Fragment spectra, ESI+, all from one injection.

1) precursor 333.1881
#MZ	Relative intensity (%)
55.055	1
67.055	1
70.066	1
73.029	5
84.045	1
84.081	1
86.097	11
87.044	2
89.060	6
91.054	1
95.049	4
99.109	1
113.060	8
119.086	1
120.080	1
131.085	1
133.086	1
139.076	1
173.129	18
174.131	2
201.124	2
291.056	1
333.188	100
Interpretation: Tentative formulas, best first: C12H25N6O5+ 0.16. Fragments with one fitting formula: 173.129 C8H17N2O2+, 131.085 C10H11+, 120.080 C8H10N+, 119.086 C9H11+, 113.060 C6H9O2+, 95.049 C6H7O+, 91.054 C7H7+, 89.060 C4H9O2+, 87.044 C4H7O2+, 86.097 C5H12N+, 84.081 C5H10N+, 84.045 C4H6NO+, 73.029 C3H5O2+, 70.066 C4H8N+, 67.055 C5H7+, 55.055 C4H7+. RT = 2.8 min

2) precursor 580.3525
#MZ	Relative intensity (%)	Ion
59.050	2
69.034	2
71.049	1
73.029	3
73.065	5	C4H9O+
79.055	5	C6H7+
81.034	4	C5H5O+
81.070	2
83.049	7	C5H7O+
87.044	100	C4H7O2+
89.060	51	C4H9O2+
90.063	1
95.049	5	C6H7O+
97.065	2
103.039	4
105.070	2
113.060	23	C6H9O2+
117.091	2
119.085	2
121.065	2
131.070	10	C6H11O3+
131.085	3
133.086	25
149.096	2
157.086	2
175.096	5	C8H15O4+
177.112	6
447.346	1
Interpretation: Best ion formula, uncertain: C24H54NO14+. Likely class: Organooxygen compounds. (p = 0.66). RT = 2.8 min.
Structure candidates for C24H50O14 [M+NH4]+, most likely first: OCCOCCOCCOCCOCCOCCOCCOCCOCCOCCOCCOCCOO, p=0.20 | OCCOCCOCCOCCOCCOCCOOCCOCCOCCOCCOCCOCCO, p=0.04 | other, p=0.76

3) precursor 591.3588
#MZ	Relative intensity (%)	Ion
67.055	2
71.049	2
73.065	2
74.097	3
79.054	3
81.034	4	C5H5O+
81.070	2
83.049	4
87.044	18	C4H7O2+
88.076	13
89.060	100	C4H9O2+
90.063	2
91.054	2
93.070	2
95.049	2
95.086	2
97.065	2
103.039	7	C4H7O3+
105.070	2
107.049	2
107.071	3
117.091	2
131.071	4	C6H11O3+
131.086	1
133.086	52
134.090	3
177.112	10
447.349	3
Interpretation: Likely HO-PEG13-OH, OCCOCCOCCOCCOCCOCCOCCOCCOCCOCCOCCOCCOCCO or a close isomer (C26H54O14, [M+H]+). Likely class: Organooxygen compounds. (p = 0.81). RT = 2.9 min.
Structure candidates for C26H54O14 [M+H]+, most likely first: HO-PEG13-OH, OCCOCCOCCOCCOCCOCCOCCOCCOCCOCCOCCOCCOCCO, p=0.47 | other, p=0.53

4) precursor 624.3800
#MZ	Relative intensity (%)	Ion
55.055	6	C4H7+
67.055	7	C5H7+
71.050	5	C4H7O+
73.029	5	C3H5O2+
73.065	6	C4H9O+
79.055	15	C6H7+
81.034	24	C5H5O+
81.070	9	C6H9+
83.049	19	C5H7O+
87.044	100	C4H7O2+
89.060	56	C4H9O2+
91.055	9	C7H7+
93.070	7	C7H9+
95.049	15	C6H7O+
95.086	5	C7H11+
97.065	7	C6H9O+
105.070	12	C8H9+
107.049	6	C7H7O+
109.065	5	C7H9O+
113.060	17	C6H9O2+
117.070	5	C9H9+
119.085	6	C9H11+
131.070	14	C6H11O3+
131.085	8	C10H11+
133.086	29
133.102	6
157.086	5	C8H13O3+
447.349	5
Interpretation: Best ion formula, uncertain: C26H58NO15+. Another ion of the same compound would help confirm this. (p = 0.89). RT = 2.9 min

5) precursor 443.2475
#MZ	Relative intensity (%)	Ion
59.050	1
73.029	100	C3H5O2+
73.065	2
74.032	2
87.044	7	C4H7O2+
89.060	95	C4H9O2+
90.063	3
107.070	2
117.055	5	C5H9O3+
117.091	1
131.071	2
133.086	45
134.089	2
177.112	8
205.108	2
Interpretation: C19H39O11+; most likely C19H38O11 as [M+H]+. No structure assigned. (p = 0.76). RT = 2.9 min.
Structure candidates for C19H38O11 [M+H]+, most likely first: O=COCCOCCOCCOCCOCCOCCOCCOCCOCCO (in silico), p=0.17 | O=C(O)CCOCCOCCOCCOCCOCCOCCOCCOCCO, p=0.05 | other, p=0.78

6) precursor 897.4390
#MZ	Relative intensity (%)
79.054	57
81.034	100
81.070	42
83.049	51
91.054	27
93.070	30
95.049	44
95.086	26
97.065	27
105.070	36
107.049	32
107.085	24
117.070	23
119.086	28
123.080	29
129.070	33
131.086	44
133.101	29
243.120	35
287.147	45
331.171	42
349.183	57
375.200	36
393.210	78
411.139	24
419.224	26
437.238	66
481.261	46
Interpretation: Fragments with one fitting formula: 131.086 C10H11+, 129.070 C10H9+, 123.080 C8H11O+, 119.086 C9H11+, 117.070 C9H9+, 107.085 C8H11+, 107.049 C7H7O+, 105.070 C8H9+, 97.065 C6H9O+, 95.086 C7H11+, 95.049 C6H7O+, 93.070 C7H9+, 91.054 C7H7+, 83.049 C5H7O+, 81.070 C6H9+, 81.034 C5H5O+, 79.054 C6H7+. RT = 3.0 min

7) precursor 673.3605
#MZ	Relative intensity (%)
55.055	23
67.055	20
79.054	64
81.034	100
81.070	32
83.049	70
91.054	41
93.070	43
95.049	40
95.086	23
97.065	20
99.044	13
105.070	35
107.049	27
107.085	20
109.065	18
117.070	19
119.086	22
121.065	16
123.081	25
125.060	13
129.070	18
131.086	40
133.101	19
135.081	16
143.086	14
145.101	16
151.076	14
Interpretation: Tentative formulas, best first: C34H57O11S+ 0.53. If right, neutral C34H56O11S, [M+H]+. Assuming C34H57O11S+: main product ions: 151.076 C9H11O2+, 145.101 C11H13+, 143.086 C11H11+, 135.081 C9H11O+, 131.086 C10H11+, 129.070 C10H9+, 125.060 C7H9O2+, 123.081 C8H11O+, 121.065 C8H9O+, 119.086 C9H11+, 117.070 C9H9+, 109.065 C7H9O+, 107.085 C8H11+, 107.049 C7H7O+, 105.070 C8H9+, 99.044 C5H7O2+, 97.065 C6H9O+, 95.086 C7H11+, 95.049 C6H7O+, 93.070 C7H9+, 91.054 C7H7+, 83.049 C5H7O+, 81.070 C6H9+, 81.034 C5H5O+, 79.054 C6H7+, 67.055 C5H7+, 55.055 C4H7+. RT = 3.0 min

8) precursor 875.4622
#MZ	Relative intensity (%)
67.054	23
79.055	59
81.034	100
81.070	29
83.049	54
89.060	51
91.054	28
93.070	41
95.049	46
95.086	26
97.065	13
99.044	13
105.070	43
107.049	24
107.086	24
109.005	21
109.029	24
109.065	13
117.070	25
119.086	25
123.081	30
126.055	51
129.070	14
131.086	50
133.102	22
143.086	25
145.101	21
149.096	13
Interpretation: Fragments with one fitting formula: 149.096 C10H13O+, 145.101 C11H13+, 143.086 C11H11+, 131.086 C10H11+, 129.070 C10H9+, 126.055 C6H8NO2+, 123.081 C8H11O+, 119.086 C9H11+, 117.070 C9H9+, 109.065 C7H9O+, 109.029 C6H5O2+, 107.086 C8H11+, 107.049 C7H7O+, 105.070 C8H9+, 99.044 C5H7O2+, 97.065 C6H9O+, 95.086 C7H11+, 95.049 C6H7O+, 93.070 C7H9+, 91.054 C7H7+, 89.060 C4H9O2+, 83.049 C5H7O+, 81.070 C6H9+, 81.034 C5H5O+, 79.055 C6H7+, 67.054 C5H7+. RT = 3.0 min

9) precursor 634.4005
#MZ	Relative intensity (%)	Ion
55.055	2
67.055	2
79.054	7	C6H7+
81.034	10	C5H5O+
81.070	4
83.049	8	C5H7O+
87.044	16	C4H7O2+
89.060	100	C4H9O2+
90.063	2
91.054	4
93.070	3
95.049	4	C6H7O+
95.086	3
97.065	2
105.070	4	C8H9+
107.049	2
107.086	2
117.070	2
119.086	2
123.081	3
125.060	2
131.071	4	C6H11O3+
131.086	4	C10H11+
133.086	58
149.096	2
175.097	2
177.112	12
447.349	3
Interpretation: C28H60NO14+; most likely C28H56O14 as [M+NH4]+. No structure assigned. (p = 0.87). RT = 3.0 min.
Structure candidates, most likely first: CC(C)(C)OC(=O)COCCOCCOCCOCCOCCOCCOCCOCCOCCOCCOCCO as [M+NH4]+, p=0.10 | NCCOCCOCCOCCOCCOCCOCCOCCOCCOCCOCCOCCOCCOCCO as [M+H]+, p=0.05 | C=COCCOCCOCCOCCOCCOCCOCCOCCOCCOCCOCCOCCOCCO as [M+NH4]+ (in silico), p=0.05 | other, p=0.80

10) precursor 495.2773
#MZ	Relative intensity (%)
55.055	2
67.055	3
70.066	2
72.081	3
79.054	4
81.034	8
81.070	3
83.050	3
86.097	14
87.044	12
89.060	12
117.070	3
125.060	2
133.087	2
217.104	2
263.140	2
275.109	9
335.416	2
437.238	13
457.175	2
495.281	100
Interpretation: Fragments with one fitting formula: 125.060 C7H9O2+, 117.070 C9H9+, 89.060 C4H9O2+, 87.044 C4H7O2+, 86.097 C5H12N+, 83.050 C5H7O+, 81.070 C6H9+, 81.034 C5H5O+, 79.054 C6H7+, 72.081 C4H10N+, 70.066 C4H8N+, 67.055 C5H7+, 55.055 C4H7+. RT = 3.0 min

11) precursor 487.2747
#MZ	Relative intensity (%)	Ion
59.050	17	C3H7O+
73.029	100	C3H5O2+
73.065	3
74.032	2
87.044	11	C4H7O2+
89.060	100	C4H9O2+
90.063	2
99.044	1
103.039	3
103.075	2
107.070	2
117.055	51	C5H9O3+
117.091	2
118.058	1
131.070	3
133.086	48
134.089	2
161.081	4
177.112	8
205.107	3
447.347	3
Interpretation: Best ion formula, uncertain: C21H43O12+. (p = 0.54). RT = 3.1 min.
Structure candidates for C21H42O12 [M+H]+, most likely first: O=COCCOCCOCCOCCOCCOCCOCCOCCOCCOCCO (in silico), p=0.14 | other, p=0.86

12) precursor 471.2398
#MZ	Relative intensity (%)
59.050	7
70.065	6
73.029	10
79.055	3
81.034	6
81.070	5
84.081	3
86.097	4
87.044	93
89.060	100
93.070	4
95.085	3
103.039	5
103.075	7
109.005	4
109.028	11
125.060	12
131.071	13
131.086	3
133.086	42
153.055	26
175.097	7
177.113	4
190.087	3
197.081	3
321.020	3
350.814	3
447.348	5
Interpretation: Fragments with one fitting formula: 153.055 C8H9O3+, 131.071 C6H11O3+, 125.060 C7H9O2+, 109.028 C6H5O2+, 103.075 C5H11O2+, 103.039 C4H7O3+, 89.060 C4H9O2+, 87.044 C4H7O2+, 81.034 C5H5O+, 73.029 C3H5O2+, 70.065 C4H8N+, 59.050 C3H7O+. RT = 3.1 min

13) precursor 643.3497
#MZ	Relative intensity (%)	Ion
55.055	12	C4H7+
67.055	14	C5H7+
79.055	38	C6H7+
81.034	49	C5H5O+
81.070	20	C6H9+
83.049	35	C5H7O+
91.054	17	C7H7+
93.070	16	C7H9+
95.049	25	C6H7O+
95.086	15	C7H11+
97.065	13	C6H9O+
101.060	8	C5H9O2+
105.070	22	C8H9+
107.049	14	C7H7O+
107.086	9	C8H11+
109.065	8	C7H9O+
117.070	12	C9H9+
119.086	11	C9H11+
121.065	9	C8H9O+
123.081	9	C8H11O+
125.060	9	C7H9O2+
129.070	9	C10H9+
131.086	20	C10H11+
133.065	10	C9H9O+
133.102	8
135.081	9	C9H11O+
149.096	10	C10H13O+
643.355	100	C27H56NaO15+ (precursor)
Interpretation: C27H56NaO15+; most likely C27H56O15 as [M+Na]+. No structure assigned. Likely class: Glycerolipids. Another ion of the same compound would help confirm this. (p = 0.89). RT = 3.1 min

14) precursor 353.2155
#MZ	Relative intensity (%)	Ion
73.065	3
87.044	24	C4H7O2+
89.060	100	C4H9O2+
90.063	2
107.071	3
117.091	3
120.081	2
131.070	4
133.086	31
138.033	2
177.113	3
Interpretation: Composition C16H33O8+; not identified further. (p = 1.00). RT = 3.1 min.
Structure candidates, most likely first: Octaethylene glycol, OCCOCCOCCOCCOCCOCCOCCOCCO as [M+H-H2O]+, p=0.40 | 1,4,7,10,13,16,19,22-octaoxacyclotetracosane, C1COCCOCCOCCOCCOCCOCCOCCO1 as [M+H]+, p=0.39 | other, p=0.21

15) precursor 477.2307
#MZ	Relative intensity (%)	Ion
70.065	2
73.065	2
81.034	2
83.049	1
86.097	3
87.044	11	C4H7O2+
89.060	100	C4H9O2+
90.063	7
95.049	1
103.039	1
107.070	1
113.060	8	C6H9O2+
120.081	1
131.070	3
133.086	57
134.089	5
175.097	2
177.112	13
178.116	1
192.038	1
221.139	3
417.212	1
419.226	4	C18H36NaO9+ loss of C2H2O2
429.234	1
447.344	2
459.279	3
477.232	48	C20H38NaO11+ (precursor)
Interpretation: C20H38NaO11+; most likely C20H38O11 as [M+Na]+. No structure assigned. Another ion of the same compound would help confirm this. (p = 0.79). RT = 3.1 min

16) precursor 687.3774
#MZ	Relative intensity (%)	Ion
55.055	18	C4H7+
67.055	20	C5H7+
79.055	58	C6H7+
81.034	92	C5H5O+
81.070	37	C6H9+
83.049	56	C5H7O+
91.054	35	C7H7+
93.070	31	C7H9+
95.049	39	C6H7O+
95.086	27	C7H11+
97.065	24	C6H9O+
99.044	13	C5H7O2+
105.070	36	C8H9+
107.049	23	C7H7O+
107.086	14	C8H11+
109.065	13	C7H9O+
117.070	18	C9H9+
119.086	19	C9H11+
121.101	13	C9H13+
123.081	19	C8H11O+
125.060	13	C7H9O2+
129.070	12	C10H9+
131.086	37	C10H11+
133.101	22
135.081	13	C9H11O+
149.096	14	C10H13O+
177.091	12	C11H13O2+
687.379	100	C29H60NaO16+ (precursor)
Interpretation: Best ion formula, uncertain: C29H60NaO16+. Another ion of the same compound would help confirm this. (p = 0.74). RT = 3.1 min

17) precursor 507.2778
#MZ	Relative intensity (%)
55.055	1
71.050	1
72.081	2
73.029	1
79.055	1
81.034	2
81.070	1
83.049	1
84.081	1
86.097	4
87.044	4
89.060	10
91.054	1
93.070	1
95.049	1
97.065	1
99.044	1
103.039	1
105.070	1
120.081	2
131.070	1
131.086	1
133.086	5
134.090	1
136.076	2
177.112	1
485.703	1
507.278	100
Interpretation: Fragments with one fitting formula: 136.076 C8H10NO+, 131.086 C10H11+, 120.081 C8H10N+, 105.070 C8H9+, 103.039 C4H7O3+, 99.044 C5H7O2+, 97.065 C6H9O+, 95.049 C6H7O+, 93.070 C7H9+, 91.054 C7H7+, 89.060 C4H9O2+, 87.044 C4H7O2+, 86.097 C5H12N+, 84.081 C5H10N+, 83.049 C5H7O+, 81.070 C6H9+, 81.034 C5H5O+, 79.055 C6H7+, 73.029 C3H5O2+, 72.081 C4H10N+, 71.050 C4H7O+, 55.055 C4H7+. RT = 3.2 min

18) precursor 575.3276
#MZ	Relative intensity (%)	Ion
55.055	3
59.050	27	C3H7O+
67.055	2
73.029	47	C3H5O2+
73.065	3
79.054	7	C6H7+
81.034	8	C5H5O+
81.070	3
83.049	6	C5H7O+
87.044	18	C4H7O2+
89.060	87	C4H9O2+
91.054	3
93.070	4
95.049	4	C6H7O+
95.085	3
99.044	3
103.039	8	C4H7O3+
103.075	2
105.070	4
107.070	2
115.075	3
117.055	100	C5H9O3+
131.070	4
131.086	3
133.086	45
161.081	8	C7H13O4+
177.112	8
447.347	3
Interpretation: C25H51O14+; most likely C25H50O14 as [M+H]+. No structure assigned. Likely class: Carboxylic acids and derivatives. (p = 0.89). RT = 3.2 min.
Structure candidates for C25H50O14 [M+H]+, most likely first: O=COCCOCCOCCOCCOCCOCCOCCOCCOCCOCCOCCOCCO (in silico), p=0.16 | O=C(O)CCOCCOCCOCCOCCOCCOCCOCCOCCOCCOCCOCCO, p=0.06 | COC(=O)COCCOCCOCCOCCOCCOCCOCCOCCOCCOCCOCCO, p=0.04 | other, p=0.74

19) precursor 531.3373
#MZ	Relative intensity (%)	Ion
55.055	4
59.050	2
67.055	2
70.065	2
73.029	7	C3H5O2+
73.065	6	C4H9O+
79.054	6	C6H7+
81.034	6	C5H5O+
81.070	5	C6H9+
83.049	5	C5H7O+
87.044	42	C4H7O2+
89.060	100	C4H9O2+
90.063	5
93.070	4
95.049	4	C6H7O+
99.044	2
103.039	11	C4H7O3+
105.070	4
115.076	4
117.091	5	C6H13O2+
125.060	2
131.070	8	C6H11O3+
131.086	2
133.086	48
134.089	3
175.097	5	C8H15O4+
177.112	9
447.349	4
Interpretation: C24H51O12+; most likely C24H50O12 as [M+H]+. No structure assigned. Likely class: Organooxygen compounds. (p = 0.83). RT = 3.3 min

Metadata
Sample origin: Homo sapiens
Instrument: Q Exactive
Extract: 50% methanol
Swab type: S1
Method: C18 RP-UHPLC Q Exactive positive
Material: feces
Data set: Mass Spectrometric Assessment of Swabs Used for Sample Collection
Tags: Swab, metabolomics, GNPS, feces
MassIVE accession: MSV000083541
